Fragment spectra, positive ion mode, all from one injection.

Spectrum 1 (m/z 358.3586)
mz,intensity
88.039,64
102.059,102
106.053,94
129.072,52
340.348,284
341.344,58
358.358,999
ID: Mass differences fit H2O to 340.348. Low-mass fragments fit 88.039 C3H6NO2+. No confident formula. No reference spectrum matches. Elutes at 346 s.

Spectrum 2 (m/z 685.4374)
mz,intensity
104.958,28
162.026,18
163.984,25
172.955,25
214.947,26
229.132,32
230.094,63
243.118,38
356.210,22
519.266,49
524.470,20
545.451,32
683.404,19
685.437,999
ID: The ion is C42H63NaO4P+. This ion alone may not settle the call. Elutes at 389 s.

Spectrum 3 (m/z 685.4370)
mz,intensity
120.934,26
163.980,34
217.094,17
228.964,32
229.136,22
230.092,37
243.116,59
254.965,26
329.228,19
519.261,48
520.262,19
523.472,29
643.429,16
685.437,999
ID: Best ion formula, uncertain: C42H63NaO4P+. This ion alone may not settle the call. Elutes at 393 s.

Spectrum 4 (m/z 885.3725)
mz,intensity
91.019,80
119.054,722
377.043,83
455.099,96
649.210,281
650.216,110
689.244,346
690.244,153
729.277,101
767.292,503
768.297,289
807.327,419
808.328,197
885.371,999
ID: Best ion formula, uncertain: C42H61O20+. This ion alone may not settle the call. (p = 0.70). Elutes at 394 s.
Peaks:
- 455.099 C23H19O10+
- 649.210 C31H37O15+
- 767.292 C40H47O15+
- 768.297 C40H48O15+•
- 807.327 C36H55O20+
- 885.371 precursor

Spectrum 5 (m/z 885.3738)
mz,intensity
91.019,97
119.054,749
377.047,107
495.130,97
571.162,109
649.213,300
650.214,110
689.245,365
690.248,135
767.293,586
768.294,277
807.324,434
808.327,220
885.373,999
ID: Best ion formula, uncertain: C42H61O20+. This ion alone may not settle the call. Elutes at 396 s.

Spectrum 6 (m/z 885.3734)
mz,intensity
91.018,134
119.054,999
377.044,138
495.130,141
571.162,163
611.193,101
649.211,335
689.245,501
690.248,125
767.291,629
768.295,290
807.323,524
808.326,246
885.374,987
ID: Best ion formula, uncertain: C42H61O20+. This ion alone may not settle the call. Elutes at 399 s.

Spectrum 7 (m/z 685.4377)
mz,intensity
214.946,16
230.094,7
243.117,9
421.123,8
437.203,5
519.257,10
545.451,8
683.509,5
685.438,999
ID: Best ion formula, uncertain: C42H63NaO4P+. This ion alone may not settle the call. Elutes at 411 s.

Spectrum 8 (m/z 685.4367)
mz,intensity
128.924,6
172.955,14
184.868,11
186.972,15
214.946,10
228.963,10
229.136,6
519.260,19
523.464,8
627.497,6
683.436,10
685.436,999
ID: Best ion formula, uncertain: C42H63NaO4P+. This ion alone may not settle the call. Elutes at 414 s.

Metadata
Source: Paenibacillus
Instrument: impact HD
Study design: Paenibacillus cultures were grown in nutrient broth or BHI medium supplemented with coffee extracts or other additives (S1, S2) at several doses. Cultures were sampled at 48 h and 96 h to see how additives change the metabolome.
Time: 48 h
Medium: BHI
Material: bacterial culture extract
Title: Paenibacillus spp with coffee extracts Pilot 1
Tags: Paenibacillus, Coffee
Repository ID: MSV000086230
